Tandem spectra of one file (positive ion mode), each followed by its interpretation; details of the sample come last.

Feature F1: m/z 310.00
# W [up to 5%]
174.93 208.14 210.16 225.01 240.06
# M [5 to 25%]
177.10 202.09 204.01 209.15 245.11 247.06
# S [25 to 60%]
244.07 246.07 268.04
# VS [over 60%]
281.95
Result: Reads as inorganic or metal-containing ion. This scan alone may not settle the call. Estimated probability 0.78. It comes off at 283 s. CE 35.

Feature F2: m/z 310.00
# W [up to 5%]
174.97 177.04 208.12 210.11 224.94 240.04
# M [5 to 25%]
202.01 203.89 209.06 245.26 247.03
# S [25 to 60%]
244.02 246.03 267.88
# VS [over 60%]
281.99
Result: Reads as inorganic or metal-containing ion. This scan alone may not settle the call. Estimated probability 0.78. It comes off at 273 s. CE 35.

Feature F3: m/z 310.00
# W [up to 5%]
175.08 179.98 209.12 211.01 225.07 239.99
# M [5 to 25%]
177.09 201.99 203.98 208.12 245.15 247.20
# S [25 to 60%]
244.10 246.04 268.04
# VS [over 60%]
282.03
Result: Reads as inorganic or metal-containing ion. This scan alone may not settle the call. Estimated probability 0.78. It comes off at 270 s. CE 35.

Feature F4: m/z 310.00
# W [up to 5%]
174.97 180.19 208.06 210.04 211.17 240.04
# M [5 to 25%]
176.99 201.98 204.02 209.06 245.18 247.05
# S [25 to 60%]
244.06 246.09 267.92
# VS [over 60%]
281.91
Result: Reads as inorganic or metal-containing ion. This scan alone may not settle the call. Estimated probability 0.78. It comes off at 274 s. CE 35.

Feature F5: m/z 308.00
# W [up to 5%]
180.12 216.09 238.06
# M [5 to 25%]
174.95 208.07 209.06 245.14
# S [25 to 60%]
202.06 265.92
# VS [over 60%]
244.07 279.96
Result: Reads as inorganic or metal-containing ion. Estimated probability 0.80. It comes off at 277 s. CE 35.

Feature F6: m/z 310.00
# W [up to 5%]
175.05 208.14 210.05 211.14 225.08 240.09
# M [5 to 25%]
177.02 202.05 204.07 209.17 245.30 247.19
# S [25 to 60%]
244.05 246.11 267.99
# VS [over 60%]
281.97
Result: Reads as inorganic or metal-containing ion. This scan alone may not settle the call. Estimated probability 0.78. It comes off at 278 s. CE 35.

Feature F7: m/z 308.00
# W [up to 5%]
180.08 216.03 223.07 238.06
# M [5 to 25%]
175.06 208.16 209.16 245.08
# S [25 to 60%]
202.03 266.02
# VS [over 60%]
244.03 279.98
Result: Reads as inorganic or metal-containing ion. This scan alone may not settle the call. Estimated probability 0.78. It comes off at 276 s. CE 35.

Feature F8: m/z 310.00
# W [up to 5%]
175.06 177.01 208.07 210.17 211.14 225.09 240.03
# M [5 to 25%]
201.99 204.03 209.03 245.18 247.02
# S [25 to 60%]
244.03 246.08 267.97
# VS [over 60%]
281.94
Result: Reads as inorganic or metal-containing ion. This scan alone may not settle the call. Estimated probability 0.78. It comes off at 272 s. CE 35.

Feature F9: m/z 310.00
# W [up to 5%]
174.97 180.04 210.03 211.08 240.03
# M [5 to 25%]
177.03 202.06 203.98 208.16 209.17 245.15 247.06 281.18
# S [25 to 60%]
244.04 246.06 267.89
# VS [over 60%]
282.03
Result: Reads as inorganic or metal-containing ion. This scan alone may not settle the call. Estimated probability 0.78. It comes off at 285 s. CE 35.

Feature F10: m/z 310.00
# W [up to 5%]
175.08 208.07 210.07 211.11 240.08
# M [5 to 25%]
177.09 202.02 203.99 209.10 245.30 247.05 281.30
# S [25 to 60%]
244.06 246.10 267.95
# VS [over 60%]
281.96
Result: Reads as inorganic or metal-containing ion. This scan alone may not settle the call. Estimated probability 0.78. It comes off at 280 s. CE 35.

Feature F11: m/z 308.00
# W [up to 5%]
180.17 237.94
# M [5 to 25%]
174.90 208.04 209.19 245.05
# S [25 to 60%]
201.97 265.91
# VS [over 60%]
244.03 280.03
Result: Reads as inorganic or metal-containing ion. This scan alone may not settle the call. Estimated probability 0.78. It comes off at 283 s. CE 35.

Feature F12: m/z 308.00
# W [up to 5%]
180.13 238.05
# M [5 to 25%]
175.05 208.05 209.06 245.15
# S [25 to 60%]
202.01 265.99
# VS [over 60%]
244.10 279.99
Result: Reads as inorganic or metal-containing ion. This scan alone may not settle the call. Estimated probability 0.78. It comes off at 282 s. CE 35.

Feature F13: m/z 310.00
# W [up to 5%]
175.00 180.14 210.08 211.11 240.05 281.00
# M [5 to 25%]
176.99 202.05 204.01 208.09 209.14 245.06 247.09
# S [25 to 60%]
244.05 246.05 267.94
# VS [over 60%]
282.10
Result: Reads as inorganic or metal-containing ion. This scan alone may not settle the call. Estimated probability 0.78. It comes off at 276 s. CE 35.

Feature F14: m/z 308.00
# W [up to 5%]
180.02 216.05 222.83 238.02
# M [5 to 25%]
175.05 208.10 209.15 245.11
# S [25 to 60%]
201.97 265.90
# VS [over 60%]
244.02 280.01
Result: Reads as inorganic or metal-containing ion. This scan alone may not settle the call. Estimated probability 0.78. It comes off at 286 s. CE 35.

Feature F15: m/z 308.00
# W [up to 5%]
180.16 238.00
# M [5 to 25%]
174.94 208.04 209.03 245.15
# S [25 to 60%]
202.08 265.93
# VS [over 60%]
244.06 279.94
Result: Reads as inorganic or metal-containing ion. This scan alone may not settle the call. Estimated probability 0.78. It comes off at 279 s. CE 35.

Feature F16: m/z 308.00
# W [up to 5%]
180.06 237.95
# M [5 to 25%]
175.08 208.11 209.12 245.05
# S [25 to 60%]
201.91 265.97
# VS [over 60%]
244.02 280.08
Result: Reads as inorganic or metal-containing ion. This scan alone may not settle the call. Estimated probability 0.78. It comes off at 271 s. CE 35.

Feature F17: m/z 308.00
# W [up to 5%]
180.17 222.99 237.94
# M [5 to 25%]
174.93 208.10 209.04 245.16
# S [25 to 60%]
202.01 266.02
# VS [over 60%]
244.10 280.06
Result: Reads as inorganic or metal-containing ion. This scan alone may not settle the call. Estimated probability 0.78. It comes off at 280 s. CE 35.

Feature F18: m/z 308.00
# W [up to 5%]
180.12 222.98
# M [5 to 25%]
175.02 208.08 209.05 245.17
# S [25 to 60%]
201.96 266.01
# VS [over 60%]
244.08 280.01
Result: Reads as inorganic or metal-containing ion. This scan alone may not settle the call. Estimated probability 0.78. It comes off at 273 s. CE 35.

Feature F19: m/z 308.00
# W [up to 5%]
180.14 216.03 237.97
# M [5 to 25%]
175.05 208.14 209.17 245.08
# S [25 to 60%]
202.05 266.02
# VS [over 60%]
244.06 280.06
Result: Reads as inorganic or metal-containing ion. This scan alone may not settle the call. Estimated probability 0.78. It comes off at 274 s. CE 35.

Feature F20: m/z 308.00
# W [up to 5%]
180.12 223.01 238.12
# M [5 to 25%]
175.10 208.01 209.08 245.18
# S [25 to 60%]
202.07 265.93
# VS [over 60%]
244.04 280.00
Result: Reads as inorganic or metal-containing ion. This scan alone may not settle the call. Estimated probability 0.78. It comes off at 285 s. CE 35.

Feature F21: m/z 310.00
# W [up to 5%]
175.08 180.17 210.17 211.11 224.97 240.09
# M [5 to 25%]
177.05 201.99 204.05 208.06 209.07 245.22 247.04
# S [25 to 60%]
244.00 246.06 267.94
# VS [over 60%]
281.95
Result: Reads as inorganic or metal-containing ion. This scan alone may not settle the call. Estimated probability 0.78. It comes off at 282 s. CE 35.

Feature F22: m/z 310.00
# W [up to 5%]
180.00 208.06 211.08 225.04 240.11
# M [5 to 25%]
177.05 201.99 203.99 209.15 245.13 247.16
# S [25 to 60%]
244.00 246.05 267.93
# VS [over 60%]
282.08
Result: Reads as inorganic or metal-containing ion. This scan alone may not settle the call. Estimated probability 0.78. It comes off at 286 s. CE 35.

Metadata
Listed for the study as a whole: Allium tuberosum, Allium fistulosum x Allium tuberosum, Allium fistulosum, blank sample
Mass spectrometer: LTQ-FT (Thermo Fisher Scientific)
Sample metadata: organism: Allium fistulosum x Allium tuberosum; tissue: leaf; cultivar: Nakamidori
Title: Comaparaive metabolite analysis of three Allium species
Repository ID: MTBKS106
